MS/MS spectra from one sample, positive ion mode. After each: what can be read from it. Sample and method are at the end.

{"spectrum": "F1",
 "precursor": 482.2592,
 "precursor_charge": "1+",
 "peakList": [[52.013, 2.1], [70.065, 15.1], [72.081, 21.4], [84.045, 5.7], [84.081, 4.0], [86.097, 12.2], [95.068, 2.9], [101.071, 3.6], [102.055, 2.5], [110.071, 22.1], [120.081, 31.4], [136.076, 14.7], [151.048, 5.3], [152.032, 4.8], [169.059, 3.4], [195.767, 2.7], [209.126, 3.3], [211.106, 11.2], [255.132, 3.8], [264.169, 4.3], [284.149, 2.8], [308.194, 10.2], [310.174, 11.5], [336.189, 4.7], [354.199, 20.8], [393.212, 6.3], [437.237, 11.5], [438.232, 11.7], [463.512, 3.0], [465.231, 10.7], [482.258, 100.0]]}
Best ion formula, uncertain: C20H37N5NaO7+. Elutes at 1.0 min.

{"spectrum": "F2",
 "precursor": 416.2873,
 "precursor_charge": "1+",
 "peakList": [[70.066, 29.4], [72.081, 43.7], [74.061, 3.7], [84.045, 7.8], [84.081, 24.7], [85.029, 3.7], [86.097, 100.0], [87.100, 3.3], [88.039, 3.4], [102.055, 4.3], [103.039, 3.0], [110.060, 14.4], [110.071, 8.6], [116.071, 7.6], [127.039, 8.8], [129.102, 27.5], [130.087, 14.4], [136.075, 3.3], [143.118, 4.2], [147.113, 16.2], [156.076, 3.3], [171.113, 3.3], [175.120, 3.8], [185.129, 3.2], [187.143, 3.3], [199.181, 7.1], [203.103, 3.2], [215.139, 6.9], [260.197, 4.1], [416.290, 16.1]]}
Best ion formula, uncertain: C19H38N5O5+. Another ion of the same compound would help confirm this. Elutes at 1.0 min.

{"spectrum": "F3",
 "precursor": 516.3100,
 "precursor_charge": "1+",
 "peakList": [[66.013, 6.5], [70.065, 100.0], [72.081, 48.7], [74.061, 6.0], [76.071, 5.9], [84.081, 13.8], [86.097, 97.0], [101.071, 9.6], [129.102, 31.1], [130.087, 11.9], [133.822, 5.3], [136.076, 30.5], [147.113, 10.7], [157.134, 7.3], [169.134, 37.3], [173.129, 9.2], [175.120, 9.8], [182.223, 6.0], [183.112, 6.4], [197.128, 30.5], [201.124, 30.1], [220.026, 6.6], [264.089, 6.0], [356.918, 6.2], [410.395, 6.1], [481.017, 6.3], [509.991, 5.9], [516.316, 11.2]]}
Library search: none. Formula candidates: C25H46N3O6S+, score 0.21. Small ions: 169.134 C9H17N2O+, 136.076 C8H10NO+, 86.097 C5H12N+, 72.081 C4H10N+, 70.065 C4H8N+. Elutes at 1.1 min.

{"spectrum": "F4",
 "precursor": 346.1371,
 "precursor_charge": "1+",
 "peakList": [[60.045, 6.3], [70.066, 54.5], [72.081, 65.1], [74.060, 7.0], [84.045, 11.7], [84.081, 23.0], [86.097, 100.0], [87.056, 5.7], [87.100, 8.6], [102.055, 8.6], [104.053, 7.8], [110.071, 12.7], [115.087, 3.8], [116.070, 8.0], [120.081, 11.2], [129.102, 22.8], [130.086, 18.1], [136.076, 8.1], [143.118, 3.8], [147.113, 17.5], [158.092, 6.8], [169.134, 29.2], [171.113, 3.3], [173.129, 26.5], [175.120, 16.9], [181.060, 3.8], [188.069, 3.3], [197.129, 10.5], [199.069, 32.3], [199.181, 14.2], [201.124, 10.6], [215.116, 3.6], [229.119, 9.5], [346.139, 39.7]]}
Main product ions: 86.097 C5H12N+, 72.081 C4H10N+, 70.066 C4H8N+. Likely formula C15H21N3O5 ([M+Na]+, ion C15H21N3NaO5+). Elutes at 1.0 min.
Chance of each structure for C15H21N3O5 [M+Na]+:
  Ser-Ala-Phe, CC(NC(=O)C(N)CO)C(=O)NC(Cc1ccccc1)C(=O)O, p=13%
  Ala-Ser-Phe, CC(N)C(=O)NC(CO)C(=O)NC(Cc1ccccc1)C(=O)O, p=5%
  not listed, p=82%

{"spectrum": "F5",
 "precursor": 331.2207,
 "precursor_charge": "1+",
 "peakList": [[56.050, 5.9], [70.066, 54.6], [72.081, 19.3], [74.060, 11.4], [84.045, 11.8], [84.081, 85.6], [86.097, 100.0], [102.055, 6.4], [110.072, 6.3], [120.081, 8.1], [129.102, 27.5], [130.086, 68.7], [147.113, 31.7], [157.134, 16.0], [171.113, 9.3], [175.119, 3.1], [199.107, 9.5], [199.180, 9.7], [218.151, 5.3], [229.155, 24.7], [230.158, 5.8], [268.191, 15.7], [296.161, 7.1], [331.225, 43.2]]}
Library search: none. No formula scored well. Small ions: 147.113 C6H15N2O2+, 130.086 C6H12NO2+, 86.097 C5H12N+, 84.081 C5H10N+, 70.066 C4H8N+. Elutes at 1.1 min.

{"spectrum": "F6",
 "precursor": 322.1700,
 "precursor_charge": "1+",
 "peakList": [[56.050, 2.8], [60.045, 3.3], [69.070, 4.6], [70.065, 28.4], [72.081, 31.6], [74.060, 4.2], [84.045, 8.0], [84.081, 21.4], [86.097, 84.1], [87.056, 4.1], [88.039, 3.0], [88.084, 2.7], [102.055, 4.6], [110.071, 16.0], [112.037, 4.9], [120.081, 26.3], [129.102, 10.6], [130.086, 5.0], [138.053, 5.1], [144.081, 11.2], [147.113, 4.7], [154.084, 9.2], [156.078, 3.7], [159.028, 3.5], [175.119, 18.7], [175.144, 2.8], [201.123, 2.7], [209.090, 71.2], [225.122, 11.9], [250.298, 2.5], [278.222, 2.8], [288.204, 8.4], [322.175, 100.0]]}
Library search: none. No formula scored well. Small ions: 120.081 C8H10N+, 86.097 C5H12N+, 84.081 C5H10N+, 72.081 C4H10N+, 70.065 C4H8N+. Elutes at 1.1 min.

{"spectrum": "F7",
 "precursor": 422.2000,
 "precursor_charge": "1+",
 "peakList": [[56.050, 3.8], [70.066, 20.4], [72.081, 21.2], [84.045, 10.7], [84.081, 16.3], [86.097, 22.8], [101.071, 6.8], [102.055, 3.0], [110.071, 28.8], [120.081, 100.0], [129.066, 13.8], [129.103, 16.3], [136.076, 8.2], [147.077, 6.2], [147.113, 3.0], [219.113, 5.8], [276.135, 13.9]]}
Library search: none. No formula scored well. Small ions: 120.081 C8H10N+, 110.071 C5H8N3+, 86.097 C5H12N+, 72.081 C4H10N+, 70.066 C4H8N+. Elutes at 1.0 min.

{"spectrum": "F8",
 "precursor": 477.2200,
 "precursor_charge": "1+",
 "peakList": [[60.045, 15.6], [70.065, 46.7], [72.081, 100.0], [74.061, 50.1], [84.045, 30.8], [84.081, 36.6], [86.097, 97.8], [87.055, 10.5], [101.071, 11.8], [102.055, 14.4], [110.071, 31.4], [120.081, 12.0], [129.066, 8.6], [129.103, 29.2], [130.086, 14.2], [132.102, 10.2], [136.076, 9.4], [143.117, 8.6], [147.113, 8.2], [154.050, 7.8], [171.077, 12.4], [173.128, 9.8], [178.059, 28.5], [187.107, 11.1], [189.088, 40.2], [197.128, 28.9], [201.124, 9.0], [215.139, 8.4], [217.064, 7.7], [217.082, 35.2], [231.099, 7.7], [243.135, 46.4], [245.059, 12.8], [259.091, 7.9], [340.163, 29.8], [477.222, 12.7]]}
Best ion formula, uncertain: C23H30N6NaO4+. Another ion of the same compound would help confirm this. Elutes at 1.1 min.

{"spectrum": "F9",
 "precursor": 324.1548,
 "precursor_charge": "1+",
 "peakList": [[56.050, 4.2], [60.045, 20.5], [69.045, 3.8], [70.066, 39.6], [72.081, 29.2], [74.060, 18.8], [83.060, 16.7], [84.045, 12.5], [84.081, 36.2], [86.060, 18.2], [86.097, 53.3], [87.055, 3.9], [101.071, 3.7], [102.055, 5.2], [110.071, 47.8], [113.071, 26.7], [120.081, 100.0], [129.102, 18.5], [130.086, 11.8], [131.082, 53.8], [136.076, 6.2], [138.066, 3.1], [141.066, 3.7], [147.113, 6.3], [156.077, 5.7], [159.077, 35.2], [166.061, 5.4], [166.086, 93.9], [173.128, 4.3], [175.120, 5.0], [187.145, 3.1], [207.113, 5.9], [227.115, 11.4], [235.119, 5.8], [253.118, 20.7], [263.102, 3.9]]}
[M+H]+ of C15H21N3O5; probably Ala-Ser-Phe, CC(N)C(=O)NC(CO)C(=O)NC(Cc1ccccc1)C(=O)O or a near isomer. Likely class: Polypeptides. Elutes at 0.9 min.
Chance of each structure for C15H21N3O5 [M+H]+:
  Ala-Ser-Phe, CC(N)C(=O)NC(CO)C(=O)NC(Cc1ccccc1)C(=O)O, p=75%
  not listed, p=25%

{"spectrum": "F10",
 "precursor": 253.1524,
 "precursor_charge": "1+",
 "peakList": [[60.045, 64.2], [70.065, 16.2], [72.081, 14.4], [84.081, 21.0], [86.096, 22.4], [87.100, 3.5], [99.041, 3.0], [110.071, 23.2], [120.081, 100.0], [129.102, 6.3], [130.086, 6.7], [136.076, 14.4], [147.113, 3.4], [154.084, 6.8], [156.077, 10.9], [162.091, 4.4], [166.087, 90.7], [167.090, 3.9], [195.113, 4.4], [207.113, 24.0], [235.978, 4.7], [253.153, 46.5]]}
Best ion formula, uncertain: C11H22N2NaO3+. Likely class: Carboxylic acids and derivatives. Elutes at 1.0 min.

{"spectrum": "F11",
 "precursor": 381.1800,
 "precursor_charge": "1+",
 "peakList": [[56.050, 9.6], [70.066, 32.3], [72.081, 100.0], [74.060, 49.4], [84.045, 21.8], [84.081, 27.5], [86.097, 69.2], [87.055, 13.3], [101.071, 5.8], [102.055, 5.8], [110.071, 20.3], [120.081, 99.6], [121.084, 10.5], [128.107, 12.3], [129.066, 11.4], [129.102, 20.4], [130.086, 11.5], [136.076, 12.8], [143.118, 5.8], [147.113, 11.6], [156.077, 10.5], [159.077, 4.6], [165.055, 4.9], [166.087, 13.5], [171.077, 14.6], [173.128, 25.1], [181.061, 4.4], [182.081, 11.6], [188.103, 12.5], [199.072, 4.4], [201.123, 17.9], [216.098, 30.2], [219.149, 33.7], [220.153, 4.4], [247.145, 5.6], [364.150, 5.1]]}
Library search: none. Formula candidates: C14H29N4O6S+, score 0.56; C22H25N2O4+, score 0.44. Top candidate: [M+H]+ of C14H28N4O6S. Small ions: 120.081 C8H10N+, 86.097 C5H12N+, 74.060 C3H8NO+, 72.081 C4H10N+, 70.066 C4H8N+. Elutes at 1.0 min.

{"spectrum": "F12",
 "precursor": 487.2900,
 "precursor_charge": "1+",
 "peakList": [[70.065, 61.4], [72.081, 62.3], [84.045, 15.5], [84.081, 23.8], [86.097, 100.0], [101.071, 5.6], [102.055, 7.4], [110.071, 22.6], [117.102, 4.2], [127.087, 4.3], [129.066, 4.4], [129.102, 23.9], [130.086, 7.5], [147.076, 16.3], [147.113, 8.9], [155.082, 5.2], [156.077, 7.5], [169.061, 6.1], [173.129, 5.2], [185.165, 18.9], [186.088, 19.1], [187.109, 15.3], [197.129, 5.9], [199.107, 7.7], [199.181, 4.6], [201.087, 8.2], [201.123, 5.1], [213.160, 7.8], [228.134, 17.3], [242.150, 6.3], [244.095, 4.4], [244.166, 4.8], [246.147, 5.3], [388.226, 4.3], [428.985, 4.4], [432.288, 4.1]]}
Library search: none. No formula scored well. Small ions: 110.071 C5H8N3+, 86.097 C5H12N+, 84.081 C5H10N+, 72.081 C4H10N+, 70.065 C4H8N+. Elutes at 1.0 min.

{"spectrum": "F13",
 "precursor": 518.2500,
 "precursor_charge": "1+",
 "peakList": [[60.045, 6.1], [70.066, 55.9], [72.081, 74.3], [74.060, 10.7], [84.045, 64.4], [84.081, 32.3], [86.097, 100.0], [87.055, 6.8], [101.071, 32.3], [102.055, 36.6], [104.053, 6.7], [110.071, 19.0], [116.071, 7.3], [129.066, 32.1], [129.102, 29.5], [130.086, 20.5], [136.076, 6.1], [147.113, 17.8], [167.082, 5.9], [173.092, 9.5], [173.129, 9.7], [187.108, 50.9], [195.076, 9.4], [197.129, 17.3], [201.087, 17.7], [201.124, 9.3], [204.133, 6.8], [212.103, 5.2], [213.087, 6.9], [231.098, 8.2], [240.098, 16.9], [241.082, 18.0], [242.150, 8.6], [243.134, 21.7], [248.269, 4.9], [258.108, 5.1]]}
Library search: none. Formula candidates: C26H36N3O8+, score 0.29. Small ions: 102.055 C4H8NO2+, 86.097 C5H12N+, 84.045 C4H6NO+, 72.081 C4H10N+, 70.066 C4H8N+. Elutes at 1.0 min.

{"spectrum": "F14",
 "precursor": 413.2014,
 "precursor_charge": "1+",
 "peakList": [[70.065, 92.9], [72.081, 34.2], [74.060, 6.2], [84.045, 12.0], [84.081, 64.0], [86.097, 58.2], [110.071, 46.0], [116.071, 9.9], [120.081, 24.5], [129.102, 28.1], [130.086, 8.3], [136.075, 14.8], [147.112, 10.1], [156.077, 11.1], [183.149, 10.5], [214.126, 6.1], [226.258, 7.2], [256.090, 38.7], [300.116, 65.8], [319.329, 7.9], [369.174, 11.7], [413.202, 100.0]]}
Likely formula C16H30N4O7 ([M+Na]+, ion C16H30N4NaO7+). Elutes at 0.9 min.

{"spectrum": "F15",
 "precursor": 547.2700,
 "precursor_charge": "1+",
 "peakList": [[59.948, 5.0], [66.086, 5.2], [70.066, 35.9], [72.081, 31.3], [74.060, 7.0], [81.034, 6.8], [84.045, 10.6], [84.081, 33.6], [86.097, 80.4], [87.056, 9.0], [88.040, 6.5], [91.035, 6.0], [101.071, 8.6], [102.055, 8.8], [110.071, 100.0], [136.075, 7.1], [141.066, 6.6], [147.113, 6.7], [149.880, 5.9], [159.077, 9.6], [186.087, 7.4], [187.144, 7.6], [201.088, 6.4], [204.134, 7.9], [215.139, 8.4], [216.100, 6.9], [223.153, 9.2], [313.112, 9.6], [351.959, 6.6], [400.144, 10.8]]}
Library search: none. Formula candidates: C26H39N6O5S+, score 0.10. Small ions: 110.071 C5H8N3+, 86.097 C5H12N+, 84.081 C5H10N+, 72.081 C4H10N+, 70.066 C4H8N+. Elutes at 1.0 min.

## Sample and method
Sample origin: Mus musculus
Mass spectrometer: Q Exactive
Preparation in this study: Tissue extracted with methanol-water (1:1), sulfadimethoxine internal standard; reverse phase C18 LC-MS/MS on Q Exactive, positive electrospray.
Material: caecum
Method: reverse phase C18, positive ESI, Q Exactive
Extract: methanol-water (1:1)
Study: ABX 3D Mouse Plates 1-16
MassIVE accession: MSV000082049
